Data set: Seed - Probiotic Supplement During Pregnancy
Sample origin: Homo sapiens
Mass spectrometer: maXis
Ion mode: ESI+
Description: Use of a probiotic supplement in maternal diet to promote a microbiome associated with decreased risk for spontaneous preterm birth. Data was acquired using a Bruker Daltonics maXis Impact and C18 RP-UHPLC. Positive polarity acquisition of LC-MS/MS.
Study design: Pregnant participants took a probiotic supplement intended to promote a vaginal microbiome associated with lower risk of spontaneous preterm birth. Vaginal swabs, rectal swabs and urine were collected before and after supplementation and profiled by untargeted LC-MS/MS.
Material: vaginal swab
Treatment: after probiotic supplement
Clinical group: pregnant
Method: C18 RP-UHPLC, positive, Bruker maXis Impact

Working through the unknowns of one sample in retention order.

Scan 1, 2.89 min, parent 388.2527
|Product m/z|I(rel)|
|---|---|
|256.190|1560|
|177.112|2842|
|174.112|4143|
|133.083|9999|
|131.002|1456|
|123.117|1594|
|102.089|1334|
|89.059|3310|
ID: Best ion formula, uncertain: C16H38NO9+. (p = 0.63).
Fragment ions: 89.059 C4H9O2+; 123.117 C9H15+; 174.112 C8H16NO3+; 177.112 C8H17O4+; 256.190 C14H26NO3+

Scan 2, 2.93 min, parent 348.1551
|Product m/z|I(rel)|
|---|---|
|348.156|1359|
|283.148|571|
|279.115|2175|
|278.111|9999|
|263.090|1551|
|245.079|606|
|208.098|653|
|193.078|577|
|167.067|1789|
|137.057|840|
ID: Best ion formula, uncertain: C17H22N3O5+. (p = 0.67).
Fragment ions: 137.057 C3H9N2O4+; 167.067 C4H11N2O5+; 208.098 C11H14NO3+; 245.079 C14H13O4+; 263.090 C14H15O5+ (loss of C3H7N3); 278.111 C13H16N3O4+ (loss of C4H6O); 348.156 C17H22N3O5+ precursor

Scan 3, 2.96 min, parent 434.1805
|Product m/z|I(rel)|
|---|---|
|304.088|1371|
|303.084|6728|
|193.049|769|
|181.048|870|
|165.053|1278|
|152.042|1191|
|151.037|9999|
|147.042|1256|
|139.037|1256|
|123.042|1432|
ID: Best ion formula, uncertain: C22H28NO8+. (p = 0.66).
Fragment ions: 151.037 C8H7O3+; 165.053 C9H9O3+; 181.048 C9H9O4+; 193.049 C10H9O4+; 303.084 C16H15O6+

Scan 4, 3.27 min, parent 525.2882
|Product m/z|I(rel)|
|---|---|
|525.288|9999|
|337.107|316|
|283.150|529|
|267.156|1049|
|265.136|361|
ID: Ion formula C22H46NaO12+; adduct and structure open. Another ion of the same compound would help confirm this.

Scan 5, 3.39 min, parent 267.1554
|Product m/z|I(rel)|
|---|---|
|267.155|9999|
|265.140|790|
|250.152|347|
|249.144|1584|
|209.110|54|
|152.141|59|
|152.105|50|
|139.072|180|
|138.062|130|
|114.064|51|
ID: Tentatively Brassylic acid, O=C(O)CCCCCCCCCCCC(=O)O or a related isomer (C13H24O4, [M+Na]+). (p = 0.54).
Structure candidates for C13H24O4 [M+Na]+, most likely first: Brassylic acid, O=C(O)CCCCCCCCCCCC(=O)O 0.40; 7-Megastigmene-3,5,6,9-tetraol, CC(O)C=CC1(O)C(C)(C)CC(O)CC1(C)O 0.03; other 0.57
Fragment ions: 139.072 C6H12NaO2+; 249.144 C13H22NaO3+ (loss of H2O); 267.155 C13H24NaO4+ precursor

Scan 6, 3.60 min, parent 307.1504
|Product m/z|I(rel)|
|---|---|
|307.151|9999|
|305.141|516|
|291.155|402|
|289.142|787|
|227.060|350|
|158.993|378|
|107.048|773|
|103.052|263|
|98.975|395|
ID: Best ion formula, uncertain: C15H24NaO5+. A better scan would help confirm this.

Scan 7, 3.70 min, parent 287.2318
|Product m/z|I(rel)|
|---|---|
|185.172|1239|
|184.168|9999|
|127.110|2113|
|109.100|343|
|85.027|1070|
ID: Ion formula C15H31N2O3+; adduct and structure open. Much of the strong signal is not assigned to this ion.

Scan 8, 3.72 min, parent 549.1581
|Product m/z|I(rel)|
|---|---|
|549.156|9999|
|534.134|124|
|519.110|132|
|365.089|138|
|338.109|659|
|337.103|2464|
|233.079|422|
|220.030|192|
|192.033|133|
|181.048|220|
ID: Tentatively COc1cc(C(=O)OCC2OC(Oc3cc(OC)c(OC)c(OC)c3)C(O)C(O)C2O)cc(OC)c1O or a related isomer (C24H30O13, [M+Na]+). Another ion of the same compound would help confirm this. (p = 0.52).
Fragment ions: 337.103 C18H18NaO5+; 519.110 C22H24NaO13+ (loss of C2H6); 549.156 C24H30NaO13+ precursor

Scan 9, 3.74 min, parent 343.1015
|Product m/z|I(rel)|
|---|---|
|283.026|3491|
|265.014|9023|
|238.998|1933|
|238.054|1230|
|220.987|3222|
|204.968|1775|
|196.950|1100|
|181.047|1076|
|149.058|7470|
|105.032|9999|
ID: Best ion formula, uncertain: C15H19O9+. A better scan would help confirm this. Much of the strong signal is not assigned to this ion.

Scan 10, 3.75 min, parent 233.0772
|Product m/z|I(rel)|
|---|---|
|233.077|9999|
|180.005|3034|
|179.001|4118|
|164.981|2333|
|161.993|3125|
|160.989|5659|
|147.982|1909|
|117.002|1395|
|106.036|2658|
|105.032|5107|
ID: Ion formula C11H14NaO4+; adduct and structure open. Much of the strong signal is not assigned to this ion.

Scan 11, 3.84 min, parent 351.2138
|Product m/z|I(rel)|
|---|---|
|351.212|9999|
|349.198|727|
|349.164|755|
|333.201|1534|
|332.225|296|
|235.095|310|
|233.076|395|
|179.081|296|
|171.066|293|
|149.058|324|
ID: Best ion formula, uncertain: C18H32NaO5+. A better scan would help confirm this.

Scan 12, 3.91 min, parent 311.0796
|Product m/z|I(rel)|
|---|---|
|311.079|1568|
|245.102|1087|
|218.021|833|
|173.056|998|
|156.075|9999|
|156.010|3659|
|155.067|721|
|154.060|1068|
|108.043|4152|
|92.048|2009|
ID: Likely Sulfadimethoxine, COc1cc(NS(=O)(=O)c2ccc(N)cc2)nc(OC)n1 (C12H14N4O4S, [M+H]+). Likely class: Benzene and substituted derivatives. (p = 0.79).
Structure candidates for C12H14N4O4S [M+H]+, most likely first: Sulfadimethoxine, COc1cc(NS(=O)(=O)c2ccc(N)cc2)nc(OC)n1 0.79; sulphamoprine, COc1cc(OC)nc(NS(=O)(=O)c2ccc(N)cc2)n1 0.09; Sulfadoxine, COc1ncnc(NS(=O)(=O)c2ccc(N)cc2)c1OC 0.05; other 0.07
Fragment ions: 92.048 C6H6N+ from *c1ccc(N)cc1; 154.060 C6H8N3O2+ from *Nc1cc(OC)nc(OC)n1; 173.056 C6H9N2O4+; 245.102 C12H13N4O2+ (loss of H2O2S); 311.079 C12H15N4O4S+ precursor

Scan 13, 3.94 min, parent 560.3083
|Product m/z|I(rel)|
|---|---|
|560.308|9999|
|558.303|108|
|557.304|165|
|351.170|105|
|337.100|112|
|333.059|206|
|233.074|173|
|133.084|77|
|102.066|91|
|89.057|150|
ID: Best ion formula, uncertain: C27H46NO11+. A better scan would help confirm this.

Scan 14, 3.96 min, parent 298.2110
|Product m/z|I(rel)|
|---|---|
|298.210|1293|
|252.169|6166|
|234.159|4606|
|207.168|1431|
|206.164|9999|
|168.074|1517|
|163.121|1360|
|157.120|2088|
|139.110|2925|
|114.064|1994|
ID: C15H28N3O3+; most likely C15H27N3O3 as [M+H]+. No structure assigned. (p = 0.77).
Fragment ions: 206.164 C12H20N3+ (loss of C3H8O3); 234.159 C13H20N3O+ (loss of C2H8O2); 252.169 C13H22N3O2+ (loss of C2H6O); 298.210 C15H28N3O3+ precursor

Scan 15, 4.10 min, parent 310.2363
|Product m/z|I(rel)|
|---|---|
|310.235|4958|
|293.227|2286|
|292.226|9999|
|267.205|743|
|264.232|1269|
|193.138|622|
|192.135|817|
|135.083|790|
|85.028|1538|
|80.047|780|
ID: Ion formula C18H32NO3+; adduct and structure open. A better scan would help confirm this. (p = 0.93).
Fragment ions: 85.028 C4H5O2+; 264.232 C17H30NO+ (loss of CH2O2); 292.226 C18H30NO2+ (loss of H2O); 310.235 C18H32NO3+ precursor

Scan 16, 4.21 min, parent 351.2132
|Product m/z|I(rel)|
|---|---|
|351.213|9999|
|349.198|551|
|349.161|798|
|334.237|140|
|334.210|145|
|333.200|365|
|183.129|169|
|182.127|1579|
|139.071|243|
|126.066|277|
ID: Best ion formula, uncertain: C18H32NaO5+. A better scan would help confirm this. (p = 0.69).
Structure candidates for C18H32O5 [M+Na]+, most likely first: Aspicilin, CC1CCCCCCCCCCC(O)C(O)C(O)C=CC(=O)O1 0.19; other 0.81
Fragment ions: 333.200 C18H30NaO4+ (loss of H2O); 351.213 C18H32NaO5+ precursor

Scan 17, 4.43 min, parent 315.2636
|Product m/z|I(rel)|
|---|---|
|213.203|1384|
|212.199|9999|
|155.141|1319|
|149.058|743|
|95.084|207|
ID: [M+H]+ of C17H34N2O3; best candidate, uncertain: 2-[3-(decanoylamino)propyl-dimethylazaniumyl]acetate, CCCCCCCCCC(=O)NCCC[N+](C)(C)CC(=O)[O-]. (p = 0.53).
Structure candidates for C17H34N2O3 [M+H]+, most likely first: 2-[3-(decanoylamino)propyl-dimethylazaniumyl]acetate, CCCCCCCCCC(=O)NCCC[N+](C)(C)CC(=O)[O-] 0.53; other 0.47
Fragment ions: 212.199 C13H26NO+

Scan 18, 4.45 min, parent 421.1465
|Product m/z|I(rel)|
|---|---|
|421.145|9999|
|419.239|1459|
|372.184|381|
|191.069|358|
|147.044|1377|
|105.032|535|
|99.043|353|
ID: C19H26NaO9+; most likely C19H26O9 as [M+Na]+. No structure assigned. Another ion of the same compound would help confirm this. (p = 0.76).
Fragment ions: 105.032 C5H6NaO+; 421.145 C19H26NaO9+ precursor

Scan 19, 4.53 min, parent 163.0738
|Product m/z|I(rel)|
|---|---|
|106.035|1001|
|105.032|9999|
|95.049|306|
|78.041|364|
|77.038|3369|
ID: Best ion formula, uncertain: C10H11O2+. A better scan would help confirm this. (p = 0.82).
Structure candidates, most likely first: Benzoylacetone, CC(=O)CC(=O)c1ccccc1 as [M+H]+ 0.25; 2-hydroxypropyl benzoate, CC(O)COC(=O)c1ccccc1 as [M+H-H2O]+ 0.04; Allyl benzoate, C=CCOC(=O)c1ccccc1 as [M+H]+ 0.03; other 0.68
Fragment ions: 77.038 C6H5+ (loss of C4H6O2); 105.032 C7H5O+ (loss of C3H6O)

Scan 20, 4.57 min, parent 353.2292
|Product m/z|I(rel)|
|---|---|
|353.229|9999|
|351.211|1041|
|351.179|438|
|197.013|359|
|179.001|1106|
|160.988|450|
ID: Best ion formula, uncertain: C18H34NaO5+. A better scan would help confirm this.

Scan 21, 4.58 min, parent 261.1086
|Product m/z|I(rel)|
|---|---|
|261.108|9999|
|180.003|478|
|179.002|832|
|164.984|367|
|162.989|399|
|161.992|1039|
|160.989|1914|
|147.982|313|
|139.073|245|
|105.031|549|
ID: Probably not a sample metabolite as such: calcium adduct ion, CaC10H23NO2S+. (p = 0.59)

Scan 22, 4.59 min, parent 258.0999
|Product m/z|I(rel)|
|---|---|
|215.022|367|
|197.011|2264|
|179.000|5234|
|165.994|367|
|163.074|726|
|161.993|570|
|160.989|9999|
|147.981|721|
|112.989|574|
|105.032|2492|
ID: Likely metal adduct ion. (p = 0.55)

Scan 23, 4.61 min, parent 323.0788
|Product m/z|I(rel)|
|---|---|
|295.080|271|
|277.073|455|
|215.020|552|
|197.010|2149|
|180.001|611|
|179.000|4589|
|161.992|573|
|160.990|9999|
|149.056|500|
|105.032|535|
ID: Likely metal adduct ion. A better scan would help confirm this. (p = 0.61)

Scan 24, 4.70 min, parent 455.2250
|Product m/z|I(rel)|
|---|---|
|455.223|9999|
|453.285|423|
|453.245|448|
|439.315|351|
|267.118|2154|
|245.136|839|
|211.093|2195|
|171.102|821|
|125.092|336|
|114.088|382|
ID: Best ion formula, uncertain: C21H36NaO9+.
Fragment ions: 125.092 C6H14NaO+; 171.102 C9H15O3+; 211.093 C9H16NaO4+; 267.118 C12H20NaO5+; 455.223 C21H36NaO9+ precursor

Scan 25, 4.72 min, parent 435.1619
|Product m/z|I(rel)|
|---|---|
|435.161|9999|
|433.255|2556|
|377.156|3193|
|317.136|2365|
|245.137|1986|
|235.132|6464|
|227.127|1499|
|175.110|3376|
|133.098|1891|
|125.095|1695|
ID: Best ion formula, uncertain: C20H28NaO9+. A better scan would help confirm this. (p = 0.72).
Fragment ions: 175.110 C10H16NaO+; 435.161 C20H28NaO9+ precursor

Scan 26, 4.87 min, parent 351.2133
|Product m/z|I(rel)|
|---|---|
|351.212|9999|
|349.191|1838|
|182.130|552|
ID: Best ion formula, uncertain: C18H32NaO5+. A better scan would help confirm this.

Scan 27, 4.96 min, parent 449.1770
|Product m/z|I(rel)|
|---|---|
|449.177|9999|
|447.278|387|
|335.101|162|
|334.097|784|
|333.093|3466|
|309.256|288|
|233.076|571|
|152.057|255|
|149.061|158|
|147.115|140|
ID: Best ion formula, uncertain: C21H30NaO9+. A better scan would help confirm this. (p = 0.72).
Fragment ions: 149.061 C9H9O2+; 333.093 C15H18NaO7+; 449.177 C21H30NaO9+ precursor

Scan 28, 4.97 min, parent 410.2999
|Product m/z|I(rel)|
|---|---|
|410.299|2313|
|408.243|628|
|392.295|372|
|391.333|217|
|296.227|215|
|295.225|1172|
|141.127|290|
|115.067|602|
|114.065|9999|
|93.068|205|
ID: Best ion formula, uncertain: C22H40N3O4+. Another ion of the same compound would help confirm this. (p = 0.69).
Fragment ions: 114.065 C4H8N3O+; 295.225 C18H31O3+; 410.299 C22H40N3O4+ precursor

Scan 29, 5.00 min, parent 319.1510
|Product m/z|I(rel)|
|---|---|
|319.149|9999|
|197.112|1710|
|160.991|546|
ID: Ion formula C16H24NaO5+; adduct and structure open. A better scan would help confirm this.

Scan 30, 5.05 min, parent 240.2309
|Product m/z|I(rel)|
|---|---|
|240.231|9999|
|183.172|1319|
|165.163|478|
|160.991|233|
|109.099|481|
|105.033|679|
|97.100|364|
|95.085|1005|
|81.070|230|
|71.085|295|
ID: Best ion formula, uncertain: C15H30NO+.
